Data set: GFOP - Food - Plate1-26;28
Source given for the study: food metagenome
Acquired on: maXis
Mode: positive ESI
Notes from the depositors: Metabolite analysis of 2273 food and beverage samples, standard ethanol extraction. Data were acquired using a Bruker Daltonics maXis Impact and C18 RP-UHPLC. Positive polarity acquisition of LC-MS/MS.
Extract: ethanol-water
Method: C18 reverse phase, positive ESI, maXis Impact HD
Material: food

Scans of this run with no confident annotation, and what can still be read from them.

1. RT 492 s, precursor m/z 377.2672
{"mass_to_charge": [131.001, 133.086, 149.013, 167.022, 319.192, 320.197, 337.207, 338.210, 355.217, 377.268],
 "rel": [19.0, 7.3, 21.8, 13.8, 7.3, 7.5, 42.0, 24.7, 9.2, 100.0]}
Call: Ion formula probably C21H38NaO4+. A better scan would help confirm this. Some main peaks are unassigned, so the spectrum may be mixed.

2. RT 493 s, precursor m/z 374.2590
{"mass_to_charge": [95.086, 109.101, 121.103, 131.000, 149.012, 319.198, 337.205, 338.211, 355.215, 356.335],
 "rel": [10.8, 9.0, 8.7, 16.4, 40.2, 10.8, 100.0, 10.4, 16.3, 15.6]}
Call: By mass alone: 109.101 C8H13+, 95.086 C7H11+.

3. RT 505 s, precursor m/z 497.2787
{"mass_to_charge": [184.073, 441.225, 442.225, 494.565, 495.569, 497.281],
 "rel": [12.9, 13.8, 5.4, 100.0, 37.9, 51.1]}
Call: Composition C28H43NaO4P+; not identified further. Another ion of the same compound would help confirm this. Some main peaks are unassigned, so the spectrum may be mixed.

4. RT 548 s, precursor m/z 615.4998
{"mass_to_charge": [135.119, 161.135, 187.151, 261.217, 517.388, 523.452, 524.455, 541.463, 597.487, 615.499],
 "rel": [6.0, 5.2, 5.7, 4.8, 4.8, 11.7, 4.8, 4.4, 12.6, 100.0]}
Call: Composition C39H67O5+; not identified further.

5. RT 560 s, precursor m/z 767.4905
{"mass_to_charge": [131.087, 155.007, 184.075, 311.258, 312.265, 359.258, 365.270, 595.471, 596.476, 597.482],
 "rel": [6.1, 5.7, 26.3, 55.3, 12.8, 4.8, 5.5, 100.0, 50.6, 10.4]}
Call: Composition C42H72O10P+; not identified further.

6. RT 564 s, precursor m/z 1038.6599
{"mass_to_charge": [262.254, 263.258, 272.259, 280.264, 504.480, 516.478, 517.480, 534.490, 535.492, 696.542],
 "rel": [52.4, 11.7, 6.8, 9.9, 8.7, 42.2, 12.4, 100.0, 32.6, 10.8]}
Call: C52H96NO19+; most likely C52H95NO19 as [M+H]+. No structure assigned. Some main peaks are unassigned, so the spectrum may be mixed.

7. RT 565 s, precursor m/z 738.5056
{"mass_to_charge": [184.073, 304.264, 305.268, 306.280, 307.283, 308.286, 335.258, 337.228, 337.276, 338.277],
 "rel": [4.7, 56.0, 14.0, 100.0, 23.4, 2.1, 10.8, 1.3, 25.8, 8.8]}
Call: Ion formula probably C41H73NO8P+. Class: Glycerophospholipids. (p = 0.81).
Peaks: 337.276 C24H35N+•; 335.258 C21H35O3+; 306.280 C20H36NO+; 304.264 C20H34NO+; 184.073 C5H15NO4P+

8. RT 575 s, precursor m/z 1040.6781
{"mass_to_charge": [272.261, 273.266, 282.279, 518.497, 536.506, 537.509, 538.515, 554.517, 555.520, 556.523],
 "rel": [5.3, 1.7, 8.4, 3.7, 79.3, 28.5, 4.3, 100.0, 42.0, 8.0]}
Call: Ion formula probably C52H98NO19+. Some main peaks are unassigned, so the spectrum may be mixed.

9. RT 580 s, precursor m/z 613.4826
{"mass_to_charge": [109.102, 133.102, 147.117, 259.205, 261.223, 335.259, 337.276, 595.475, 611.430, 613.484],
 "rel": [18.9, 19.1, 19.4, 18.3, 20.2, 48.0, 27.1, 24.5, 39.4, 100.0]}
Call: Composition C39H65O5+; not identified further. A better scan would help confirm this.

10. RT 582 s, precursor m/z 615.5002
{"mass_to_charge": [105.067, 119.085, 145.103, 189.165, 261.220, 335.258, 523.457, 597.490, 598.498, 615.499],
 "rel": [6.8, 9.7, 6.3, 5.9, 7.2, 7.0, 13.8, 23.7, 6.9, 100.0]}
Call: C39H67O5+; most likely C39H66O5 as [M+H]+. No structure assigned.

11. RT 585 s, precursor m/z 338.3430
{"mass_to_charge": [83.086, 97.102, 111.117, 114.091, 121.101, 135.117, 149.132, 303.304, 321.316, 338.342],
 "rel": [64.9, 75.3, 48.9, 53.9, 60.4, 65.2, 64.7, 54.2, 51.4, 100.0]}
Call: C22H44NO+; most likely C22H43NO as [M+H]+. No structure assigned. Class: Fatty Acyls. (p = 0.95).
Peaks: 338.342 C22H44NO+ (precursor); 321.316 C22H41O+; 303.304 C22H39+; 149.132 C11H17+; 135.117 C10H15+; 121.101 C9H13+; 114.091 C6H12NO+; 111.117 C8H15+; 97.102 C7H13+; 83.086 C6H11+

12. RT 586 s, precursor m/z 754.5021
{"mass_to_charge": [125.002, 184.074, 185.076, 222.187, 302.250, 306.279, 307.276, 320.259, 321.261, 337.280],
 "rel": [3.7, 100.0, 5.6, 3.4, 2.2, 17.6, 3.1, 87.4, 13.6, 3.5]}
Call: A weak lead: PE 36:5;O, C41H72NO9P, [M+H]+. (p = 0.64).
Peaks: 320.259 C20H34NO2+; 306.279 C20H36NO+; 184.074 C5H15NO4P+

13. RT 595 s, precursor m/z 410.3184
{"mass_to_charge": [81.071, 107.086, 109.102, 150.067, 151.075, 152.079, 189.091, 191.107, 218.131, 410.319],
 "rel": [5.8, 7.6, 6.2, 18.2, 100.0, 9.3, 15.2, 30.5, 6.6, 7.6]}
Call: By mass alone: 109.102 C8H13+, 107.086 C8H11+. Ranked ion formulas (unconfirmed): C24H45NO2P+ (score 0.12, explains 66%).

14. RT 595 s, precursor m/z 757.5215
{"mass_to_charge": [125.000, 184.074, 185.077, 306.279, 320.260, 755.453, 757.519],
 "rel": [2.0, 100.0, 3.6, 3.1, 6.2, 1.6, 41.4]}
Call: Ion formula probably C41H75NO9P+. Class: Glycerophospholipids. The selected precursor is its M+1 isotope peak. (p = 0.88)

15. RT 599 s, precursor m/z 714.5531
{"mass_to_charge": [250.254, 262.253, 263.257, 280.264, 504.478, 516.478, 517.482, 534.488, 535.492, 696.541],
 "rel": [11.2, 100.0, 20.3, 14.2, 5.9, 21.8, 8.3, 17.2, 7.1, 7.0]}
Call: A weak lead: HexCer 34:2;O3, C40H75NO9, [M+H]+. (p = 0.53).
Peaks: 696.541 C40H74NO8+; 534.488 C34H64NO3+; 516.478 C34H62NO2+; 504.478 C33H62NO2+; 280.264 C18H34NO+; 262.253 C18H32N+; 250.254 C17H32N+

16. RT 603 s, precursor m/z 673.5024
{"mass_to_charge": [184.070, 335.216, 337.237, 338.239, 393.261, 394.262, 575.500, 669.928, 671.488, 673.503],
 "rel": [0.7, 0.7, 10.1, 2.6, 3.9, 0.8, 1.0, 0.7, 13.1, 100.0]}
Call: Ion formula probably C39H70NaO7+.

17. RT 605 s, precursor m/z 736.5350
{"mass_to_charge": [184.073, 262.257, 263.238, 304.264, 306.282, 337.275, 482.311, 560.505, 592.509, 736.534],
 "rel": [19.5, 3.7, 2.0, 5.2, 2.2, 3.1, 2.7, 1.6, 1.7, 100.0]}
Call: Ranked ion formulas (unconfirmed): C40H75NNaO9+ (score 0.34, explains 69%).

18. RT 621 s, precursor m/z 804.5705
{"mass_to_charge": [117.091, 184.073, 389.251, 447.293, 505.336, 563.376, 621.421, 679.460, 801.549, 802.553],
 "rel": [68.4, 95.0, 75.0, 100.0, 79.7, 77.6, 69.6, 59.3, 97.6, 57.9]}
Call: By mass alone: 117.091 C6H13O2+.

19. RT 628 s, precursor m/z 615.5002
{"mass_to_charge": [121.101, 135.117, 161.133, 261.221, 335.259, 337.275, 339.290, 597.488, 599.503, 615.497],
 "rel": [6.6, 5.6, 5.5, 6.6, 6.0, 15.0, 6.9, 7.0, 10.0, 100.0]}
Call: C39H67O5+; most likely C39H66O5 as [M+H]+. No structure assigned. Class: Glycerolipids. (p = 0.91).
Peaks: 615.497 C39H67O5+ (precursor); 597.488 C39H65O4+; 339.290 C21H39O3+; 337.275 C21H37O3+; 335.259 C21H35O3+; 261.221 C18H29O+; 161.133 C12H17+; 135.117 C10H15+; 121.101 C9H13+

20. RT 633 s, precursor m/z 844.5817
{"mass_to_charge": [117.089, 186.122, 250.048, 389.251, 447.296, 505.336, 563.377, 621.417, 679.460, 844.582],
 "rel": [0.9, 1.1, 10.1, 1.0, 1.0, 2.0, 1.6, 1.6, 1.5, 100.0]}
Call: Ion formula probably C49H83NO8P+.
Peaks: 844.582 C49H83NO8P+ (precursor); 250.048 C8H13NO6P+

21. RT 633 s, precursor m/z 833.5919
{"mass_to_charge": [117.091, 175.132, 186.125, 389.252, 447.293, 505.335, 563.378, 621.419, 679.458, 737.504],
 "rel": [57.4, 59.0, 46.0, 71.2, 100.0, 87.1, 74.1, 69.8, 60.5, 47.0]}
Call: By mass alone: 117.091 C6H13O2+.

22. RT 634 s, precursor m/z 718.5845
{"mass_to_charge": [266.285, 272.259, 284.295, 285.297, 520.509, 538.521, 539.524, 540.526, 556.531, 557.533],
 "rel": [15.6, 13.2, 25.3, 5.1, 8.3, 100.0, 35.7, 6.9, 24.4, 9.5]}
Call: Probably HexCer 34:0;O3, C40H79NO9, as [M+H]+. (p = 0.77).
Peaks: 556.531 C34H70NO4+; 538.521 C34H68NO3+; 520.509 C34H66NO2+; 284.295 C18H38NO+; 272.259 C16H34NO2+; 266.285 C18H36N+

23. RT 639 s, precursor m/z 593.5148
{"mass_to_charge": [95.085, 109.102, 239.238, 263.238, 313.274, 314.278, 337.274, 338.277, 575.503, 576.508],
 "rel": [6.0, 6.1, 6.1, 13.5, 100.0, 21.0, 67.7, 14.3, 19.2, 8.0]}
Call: Ion formula probably C37H69O5+.
Peaks: 575.503 C37H67O4+; 337.274 C21H37O3+; 313.274 C19H37O3+; 263.238 C18H31O+; 239.238 C16H31O+; 109.102 C8H13+; 95.085 C7H11+

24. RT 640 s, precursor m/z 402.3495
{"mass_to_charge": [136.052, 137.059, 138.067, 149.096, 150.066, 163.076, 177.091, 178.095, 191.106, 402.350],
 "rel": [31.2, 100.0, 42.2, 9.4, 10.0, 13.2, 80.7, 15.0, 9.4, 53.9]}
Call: By mass alone: 149.096 C10H13O+. Ranked ion formulas (unconfirmed): C23H49NO2P+ (score 0.09, explains 78%).

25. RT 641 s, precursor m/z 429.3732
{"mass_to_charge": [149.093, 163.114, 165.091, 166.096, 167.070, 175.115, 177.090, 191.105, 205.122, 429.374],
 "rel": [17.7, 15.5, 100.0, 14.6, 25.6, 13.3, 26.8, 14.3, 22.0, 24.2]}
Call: Composition C29H49O2+; not identified further. Class: Prenol lipids. A better scan would help confirm this. (p = 0.94).
Peaks: 429.374 C29H49O2+ (precursor); 205.122 C13H17O2+; 177.090 C11H13O2+; 165.091 C10H13O2+
Possible structures for C29H48O2 [M+H]+ (probability): C=C(C)CCCC(C)CCCC(C)CCCC1(C)CCc2c(C)c(O)c(C)c(C)c2O1 30%; C=C(C)C(CCC(C)CCCC(C)C)CCC1(C)CCc2c(C)c(O)c(C)c(C)c2O1 3%; not listed 67%

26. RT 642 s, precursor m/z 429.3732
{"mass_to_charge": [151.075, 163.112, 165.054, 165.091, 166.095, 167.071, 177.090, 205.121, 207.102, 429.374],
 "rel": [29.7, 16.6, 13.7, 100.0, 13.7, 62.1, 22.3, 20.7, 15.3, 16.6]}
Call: Composition C29H49O2+; not identified further. Class: Prenol lipids. A better scan would help confirm this. (p = 0.94).
Peaks: 429.374 C29H49O2+ (precursor); 177.090 C11H13O2+; 165.091 C10H13O2+; 163.112 C11H15O+; 151.075 C9H11O2+
Possible structures for C29H48O2 [M+H]+ (probability): C=C(C)CCCC(C)CCCC(C)CCCC1(C)CCc2c(C)c(O)c(C)c(C)c2O1 30%; C=C(C)C(CCC(C)CCCC(C)C)CCC1(C)CCc2c(C)c(O)c(C)c(C)c2O1 3%; not listed 67%

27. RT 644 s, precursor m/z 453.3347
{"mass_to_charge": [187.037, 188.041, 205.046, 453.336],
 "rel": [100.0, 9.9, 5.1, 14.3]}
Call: Ion formula probably C28H46NaO3+. (p = 0.58).
Peaks: 453.336 C28H46NaO3+ (precursor); 187.037 C9H8NaO3+
Possible structures for C28H46O3 [M+Na]+ (probability): Cc1c(O)cc2c(c1C=O)OC(C)(CCCC(C)CCCC(C)CCCC(C)C)CC2 11%; Cc1cc(O)c(C=O)c2c1OC(C)(CCCC(C)CCCC(C)CCCC(C)C)CC2 10%; CC(=O)c1c(O)ccc2c1OC(C)(CCCC(C)CCCC(C)CCCC(C)C)CC2 6%; CC(=O)c1cc2c(cc1O)OC(C)(CCCC(C)CCCC(C)CCCC(C)C)CC2 4%; not listed 69%

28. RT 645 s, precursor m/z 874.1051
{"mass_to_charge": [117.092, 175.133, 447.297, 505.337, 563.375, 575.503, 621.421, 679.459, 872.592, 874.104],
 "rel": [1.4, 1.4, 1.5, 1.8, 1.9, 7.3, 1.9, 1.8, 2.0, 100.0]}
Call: By mass alone: 117.092 C6H13O2+.

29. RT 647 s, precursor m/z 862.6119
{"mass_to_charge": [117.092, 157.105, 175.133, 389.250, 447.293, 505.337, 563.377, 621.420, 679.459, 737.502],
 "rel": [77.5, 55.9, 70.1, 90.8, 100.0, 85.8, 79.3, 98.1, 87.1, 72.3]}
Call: By mass alone: 117.092 C6H13O2+.

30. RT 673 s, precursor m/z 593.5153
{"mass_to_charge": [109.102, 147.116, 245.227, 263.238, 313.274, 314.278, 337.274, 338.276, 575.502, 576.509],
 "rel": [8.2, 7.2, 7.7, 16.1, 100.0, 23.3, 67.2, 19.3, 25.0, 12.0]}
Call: Ion formula probably C37H69O5+.
Peaks: 576.509 C37H68O4+•; 575.502 C37H67O4+; 337.274 C21H37O3+; 313.274 C19H37O3+; 263.238 C18H31O+; 245.227 C18H29+; 147.116 C11H15+; 109.102 C8H13+

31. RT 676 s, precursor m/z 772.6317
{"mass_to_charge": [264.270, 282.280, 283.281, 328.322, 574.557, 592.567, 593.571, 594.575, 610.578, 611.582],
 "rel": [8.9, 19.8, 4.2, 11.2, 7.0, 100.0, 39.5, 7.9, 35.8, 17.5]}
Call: C44H86NO9+; most likely C44H85NO9 as [M+H]+. No structure assigned. Class: Sphingolipids. (p = 0.99).
Peaks: 610.578 C38H76NO4+; 592.567 C38H74NO3+; 574.557 C38H72NO2+; 328.322 C20H42NO2+; 282.280 C18H36NO+; 264.270 C18H34N+

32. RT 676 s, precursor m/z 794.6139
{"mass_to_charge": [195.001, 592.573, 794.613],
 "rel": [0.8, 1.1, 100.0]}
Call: Composition C44H85NNaO9+; not identified further. Another ion of the same compound would help confirm this.

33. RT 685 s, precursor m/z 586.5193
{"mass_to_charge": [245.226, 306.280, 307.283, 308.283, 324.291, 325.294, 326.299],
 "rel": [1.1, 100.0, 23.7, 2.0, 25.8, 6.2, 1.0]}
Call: C38H68NO3+; most likely C38H67NO3 as [M+H]+. No structure assigned. Class: Fatty Acyls. (p = 0.89).
Peaks: 324.291 C20H38NO2+; 306.280 C20H36NO+
Possible structures for C38H67NO3 [M+H]+ (probability): CCCCCC=CCC=CCCCCCCCC(=O)NCCOC(=O)CCCCCCCC=CCC=CCCCCC (in silico) 17%; CCCCCC=CCC=CCCCCCCCC(=O)N(CCO)C(=O)CCCCCCCC=CCC=CCCCCC 14%; not listed 69%

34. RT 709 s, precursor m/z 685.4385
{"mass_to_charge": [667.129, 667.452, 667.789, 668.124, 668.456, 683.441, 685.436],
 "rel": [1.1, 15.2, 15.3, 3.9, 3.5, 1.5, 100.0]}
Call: Ion formula probably C42H63NaO4P+. Another ion of the same compound would help confirm this.
